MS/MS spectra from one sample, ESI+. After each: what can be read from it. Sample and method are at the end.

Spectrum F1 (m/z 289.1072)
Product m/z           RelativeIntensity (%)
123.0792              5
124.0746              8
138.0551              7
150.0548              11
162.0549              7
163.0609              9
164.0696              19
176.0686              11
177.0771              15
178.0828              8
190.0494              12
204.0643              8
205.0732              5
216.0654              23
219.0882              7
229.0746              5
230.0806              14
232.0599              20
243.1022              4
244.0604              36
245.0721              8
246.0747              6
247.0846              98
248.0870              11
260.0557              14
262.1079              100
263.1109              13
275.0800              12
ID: Likely calcium adduct ion: CaC11H20N3O2Na+. Confidence 0.51. Observed at 3.3 min.

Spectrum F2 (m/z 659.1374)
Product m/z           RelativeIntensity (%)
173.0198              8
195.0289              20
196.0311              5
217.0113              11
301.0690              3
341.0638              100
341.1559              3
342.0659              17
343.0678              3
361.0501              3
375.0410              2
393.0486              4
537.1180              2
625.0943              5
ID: Ion formula probably C32H28NaO14+. Confidence 0.61. Observed at 3.3 min.

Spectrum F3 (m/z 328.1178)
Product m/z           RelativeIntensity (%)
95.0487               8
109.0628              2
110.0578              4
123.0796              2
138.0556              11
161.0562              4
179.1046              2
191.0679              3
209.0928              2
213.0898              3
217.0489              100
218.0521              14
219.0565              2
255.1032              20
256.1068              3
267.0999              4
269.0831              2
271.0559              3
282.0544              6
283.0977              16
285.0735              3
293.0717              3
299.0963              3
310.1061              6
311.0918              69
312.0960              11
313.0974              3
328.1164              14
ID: Ion formula probably C18H18NO5+. This ion alone may not settle the call. Confidence 0.54. Observed at 3.1 min.

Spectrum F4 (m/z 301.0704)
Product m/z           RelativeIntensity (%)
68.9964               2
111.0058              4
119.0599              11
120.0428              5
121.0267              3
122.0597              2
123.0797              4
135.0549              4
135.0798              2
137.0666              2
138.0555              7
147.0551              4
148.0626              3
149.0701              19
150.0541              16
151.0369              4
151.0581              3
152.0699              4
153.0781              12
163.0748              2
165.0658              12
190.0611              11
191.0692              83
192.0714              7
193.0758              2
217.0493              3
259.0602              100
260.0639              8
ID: Mass differences fit C2H2O to 259.0602. Composition C16H13O6+; not identified further. Observed at 3.1 min.

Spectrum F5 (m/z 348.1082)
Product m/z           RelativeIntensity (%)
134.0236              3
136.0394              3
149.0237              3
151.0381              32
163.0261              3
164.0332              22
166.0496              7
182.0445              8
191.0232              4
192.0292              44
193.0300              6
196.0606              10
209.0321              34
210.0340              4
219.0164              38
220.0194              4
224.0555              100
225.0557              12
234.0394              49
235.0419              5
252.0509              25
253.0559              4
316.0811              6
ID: Likely formula C17H17NO7 ([M+H]+, ion C17H18NO7+). Confidence 0.84. Observed at 3.5 min.

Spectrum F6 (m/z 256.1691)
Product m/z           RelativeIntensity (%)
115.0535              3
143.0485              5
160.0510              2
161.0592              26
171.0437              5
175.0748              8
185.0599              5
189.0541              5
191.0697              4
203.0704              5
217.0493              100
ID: Likely calcium adduct ion: CaC11H26N3O+. Confidence 0.53. Observed at 3.4 min.

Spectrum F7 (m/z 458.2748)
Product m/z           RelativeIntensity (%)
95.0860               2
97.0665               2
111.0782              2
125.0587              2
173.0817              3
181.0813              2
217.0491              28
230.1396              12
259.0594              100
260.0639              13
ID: Composition C23H40NO8+; not identified further. A better scan would help confirm this. Some main peaks are unassigned, so the spectrum may be mixed. Observed at 3.4 min.

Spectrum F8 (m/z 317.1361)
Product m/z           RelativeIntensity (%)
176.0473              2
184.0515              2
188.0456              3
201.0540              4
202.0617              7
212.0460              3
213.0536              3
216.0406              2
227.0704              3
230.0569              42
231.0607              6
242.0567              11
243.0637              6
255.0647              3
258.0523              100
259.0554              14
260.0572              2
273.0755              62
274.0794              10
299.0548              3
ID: Ion formula probably C16H22NaO5+. This ion alone may not settle the call. Observed at 3.2 min.

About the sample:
Organism: Pseudogymnoascus pannorum
Instrument: impact HD
Preparation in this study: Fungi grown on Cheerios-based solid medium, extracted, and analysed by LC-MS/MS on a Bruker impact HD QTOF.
Medium: Cheerios-based medium
Material: fungal culture extract
Data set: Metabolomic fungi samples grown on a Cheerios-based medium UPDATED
